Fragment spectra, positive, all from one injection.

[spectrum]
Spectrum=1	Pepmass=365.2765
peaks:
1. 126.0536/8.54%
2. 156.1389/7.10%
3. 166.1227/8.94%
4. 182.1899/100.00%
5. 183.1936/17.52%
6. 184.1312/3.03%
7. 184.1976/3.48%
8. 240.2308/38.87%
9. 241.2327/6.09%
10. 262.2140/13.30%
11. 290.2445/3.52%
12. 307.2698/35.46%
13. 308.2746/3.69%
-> [M+Na]+ of C19H38N2O3; probably Lauramidopropyl betaine, CCCCCCCCCCCC(=O)NCCC[N+](C)(C)CC(=O)[O-] or a near isomer. Class: Carboxylic acids and derivatives. RT = 378 s.
Assigned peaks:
156.1389 C9H18NO+
166.1227 C10H16NO+
182.1899 C12H24N+
240.2308 C15H30NO+
307.2698 C17H36N2NaO+ loss of C2H2O2
Chance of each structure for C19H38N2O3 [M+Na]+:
Lauramidopropyl betaine, CCCCCCCCCCCC(=O)NCCC[N+](C)(C)CC(=O)[O-]: 0.77
something else: 0.23

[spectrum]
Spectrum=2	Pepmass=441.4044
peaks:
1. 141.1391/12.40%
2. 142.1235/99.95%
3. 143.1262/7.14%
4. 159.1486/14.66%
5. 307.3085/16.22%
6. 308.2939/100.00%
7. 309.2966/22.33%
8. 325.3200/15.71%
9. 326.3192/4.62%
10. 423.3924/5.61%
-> Tentatively N-[2-(hexanoylamino)ethyl]-12-hydroxyoctadecanamide, CCCCCCC(O)CCCCCCCCCCC(=O)NCCNC(=O)CCCCC or a related isomer (C26H52N2O3, [M+H]+). Class: Fatty Acyls. RT = 520 s.
Assigned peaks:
141.1391 C8H17N2+
142.1235 C8H16NO+
159.1486 C8H19N2O+
307.3085 C20H39N2+
308.2939 C20H38NO+
325.3200 C20H41N2O+
423.3924 C26H51N2O2+ loss of H2O
Chance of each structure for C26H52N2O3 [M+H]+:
N-[2-(hexanoylamino)ethyl]-12-hydroxyoctadecanamide, CCCCCCC(O)CCCCCCCCCCC(=O)NCCNC(=O)CCCCC: 0.57
something else: 0.43

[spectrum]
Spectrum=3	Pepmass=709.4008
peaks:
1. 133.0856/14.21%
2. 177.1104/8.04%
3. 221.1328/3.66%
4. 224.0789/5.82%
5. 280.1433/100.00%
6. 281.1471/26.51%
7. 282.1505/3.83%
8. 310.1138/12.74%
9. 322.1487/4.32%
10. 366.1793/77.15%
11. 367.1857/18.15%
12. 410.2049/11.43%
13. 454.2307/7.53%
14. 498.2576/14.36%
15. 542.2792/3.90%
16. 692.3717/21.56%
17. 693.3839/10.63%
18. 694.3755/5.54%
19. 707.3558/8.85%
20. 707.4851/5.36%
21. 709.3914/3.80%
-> Losses from the precursor: NH3 to 692.3717. Ranked ion formulas (unconfirmed): C35H57N4O11+ (93% of fragment height). RT = 503 s

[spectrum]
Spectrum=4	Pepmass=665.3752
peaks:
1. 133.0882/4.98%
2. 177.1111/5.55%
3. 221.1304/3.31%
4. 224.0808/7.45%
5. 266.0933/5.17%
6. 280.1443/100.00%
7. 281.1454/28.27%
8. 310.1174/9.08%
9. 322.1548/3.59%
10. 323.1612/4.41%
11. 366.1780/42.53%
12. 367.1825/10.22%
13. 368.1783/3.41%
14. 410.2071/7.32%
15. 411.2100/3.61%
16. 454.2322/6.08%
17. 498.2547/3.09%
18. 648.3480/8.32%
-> Ranked ion formulas (unconfirmed): C33H53N4O10+ (100% of fragment height). RT = 505 s

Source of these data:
Study organism: Homo sapiens
Instrument: maXis
Sample: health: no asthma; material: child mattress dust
Project: Mattress Dust
